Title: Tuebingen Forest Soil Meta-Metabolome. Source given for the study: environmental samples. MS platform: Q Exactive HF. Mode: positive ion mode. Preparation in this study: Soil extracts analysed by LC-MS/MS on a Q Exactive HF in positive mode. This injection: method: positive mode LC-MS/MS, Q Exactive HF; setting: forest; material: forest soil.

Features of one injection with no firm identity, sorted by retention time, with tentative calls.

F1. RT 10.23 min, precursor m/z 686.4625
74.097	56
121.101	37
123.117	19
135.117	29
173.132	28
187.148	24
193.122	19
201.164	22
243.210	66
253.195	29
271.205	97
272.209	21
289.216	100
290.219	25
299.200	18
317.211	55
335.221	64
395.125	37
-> Best ion formula, uncertain: C40H64NO8+. This ion alone may not settle the call.

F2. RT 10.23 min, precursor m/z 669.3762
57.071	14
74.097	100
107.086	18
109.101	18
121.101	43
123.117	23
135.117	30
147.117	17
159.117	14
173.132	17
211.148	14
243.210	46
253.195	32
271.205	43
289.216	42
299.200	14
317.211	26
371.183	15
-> Fragments with one fitting formula: 109.101 C8H13+, 107.086 C8H11+, 74.097 C4H12N+.

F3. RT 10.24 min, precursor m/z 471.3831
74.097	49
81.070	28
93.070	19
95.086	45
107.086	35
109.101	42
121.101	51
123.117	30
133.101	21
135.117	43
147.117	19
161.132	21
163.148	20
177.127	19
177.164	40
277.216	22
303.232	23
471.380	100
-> Fragments with one fitting formula: 109.101 C8H13+, 95.086 C7H11+, 74.097 C4H12N+.

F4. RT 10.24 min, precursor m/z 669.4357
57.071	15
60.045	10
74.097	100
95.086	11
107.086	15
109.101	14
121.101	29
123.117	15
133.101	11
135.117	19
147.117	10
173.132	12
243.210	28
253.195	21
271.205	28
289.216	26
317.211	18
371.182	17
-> Best ion formula, uncertain: C40H61O8+.

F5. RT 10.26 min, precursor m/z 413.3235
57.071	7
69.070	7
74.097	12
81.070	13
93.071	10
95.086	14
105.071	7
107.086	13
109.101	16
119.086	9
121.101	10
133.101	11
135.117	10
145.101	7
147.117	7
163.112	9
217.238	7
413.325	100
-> Tentatively 2-[2-[2-(2-tetradecoxyethoxy)ethoxy]ethoxy]ethanol, CCCCCCCCCCCCCCOCCOCCOCCOCCO or a related isomer (C22H46O5, [M+Na]+). This ion alone may not settle the call.

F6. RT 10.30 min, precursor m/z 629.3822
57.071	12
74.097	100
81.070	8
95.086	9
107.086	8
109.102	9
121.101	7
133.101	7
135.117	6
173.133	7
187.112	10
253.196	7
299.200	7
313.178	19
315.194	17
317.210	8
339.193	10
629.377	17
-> Best ion formula, uncertain: C40H53O6+. This ion alone may not settle the call. Some main peaks are unassigned, so the spectrum may be mixed.

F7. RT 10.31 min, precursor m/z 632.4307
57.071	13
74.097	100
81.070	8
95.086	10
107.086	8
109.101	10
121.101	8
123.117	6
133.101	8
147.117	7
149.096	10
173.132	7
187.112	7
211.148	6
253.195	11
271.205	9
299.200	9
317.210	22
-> Best ion formula, uncertain: C40H58NO5+. This ion alone may not settle the call.

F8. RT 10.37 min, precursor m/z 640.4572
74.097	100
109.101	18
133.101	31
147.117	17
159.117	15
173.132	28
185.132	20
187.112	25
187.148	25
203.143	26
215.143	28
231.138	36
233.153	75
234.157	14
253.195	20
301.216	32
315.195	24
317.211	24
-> Fragments with one fitting formula: 109.101 C8H13+, 74.097 C4H12N+. Tentative formulas, best first: C39H62NO6+ (96% of fragment height).

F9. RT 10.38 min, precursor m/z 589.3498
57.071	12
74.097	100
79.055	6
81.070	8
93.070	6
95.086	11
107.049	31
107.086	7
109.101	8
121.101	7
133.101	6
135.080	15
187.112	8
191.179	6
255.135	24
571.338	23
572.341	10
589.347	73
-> Fragments with one fitting formula: 135.080 C9H11O+, 107.049 C7H7O+, 74.097 C4H12N+.

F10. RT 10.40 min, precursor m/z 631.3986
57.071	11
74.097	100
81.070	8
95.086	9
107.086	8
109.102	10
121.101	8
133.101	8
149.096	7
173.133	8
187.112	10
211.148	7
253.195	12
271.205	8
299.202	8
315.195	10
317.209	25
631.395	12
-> The ion is C40H55O6+. This ion alone may not settle the call. Some main peaks are unassigned, so the spectrum may be mixed.

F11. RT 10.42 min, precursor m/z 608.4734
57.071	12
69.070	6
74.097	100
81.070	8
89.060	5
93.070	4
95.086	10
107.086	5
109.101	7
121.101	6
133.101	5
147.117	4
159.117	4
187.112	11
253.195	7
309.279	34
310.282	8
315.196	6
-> Best ion formula, uncertain: C32H66NO9+. Class: Fatty Acyls. A better scan would help confirm this.

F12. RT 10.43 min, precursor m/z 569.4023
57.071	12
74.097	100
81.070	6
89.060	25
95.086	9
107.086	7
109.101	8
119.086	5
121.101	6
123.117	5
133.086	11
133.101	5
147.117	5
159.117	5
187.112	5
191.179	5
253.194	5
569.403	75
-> Best ion formula, uncertain: C30H58NaO8+. This ion alone may not settle the call.

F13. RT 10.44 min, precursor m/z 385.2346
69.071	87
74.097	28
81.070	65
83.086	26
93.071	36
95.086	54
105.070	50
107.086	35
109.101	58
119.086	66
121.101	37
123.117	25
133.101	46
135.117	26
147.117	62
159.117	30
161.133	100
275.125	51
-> Fragments: 161.133 C12H17+, 69.071 C5H9+. Best ion formula, uncertain: C22H34NaO4+.

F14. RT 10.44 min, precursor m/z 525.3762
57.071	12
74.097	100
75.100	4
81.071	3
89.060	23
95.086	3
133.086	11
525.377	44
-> Best ion formula, uncertain: C28H54NaO7+. This spectrum alone may not be enough to confirm it. Some main peaks are unassigned, so the spectrum may be mixed.

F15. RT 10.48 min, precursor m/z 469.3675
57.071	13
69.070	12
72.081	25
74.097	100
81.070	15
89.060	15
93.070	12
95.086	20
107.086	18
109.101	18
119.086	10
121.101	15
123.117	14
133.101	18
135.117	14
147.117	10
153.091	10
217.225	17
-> The ion is C31H49O3+.
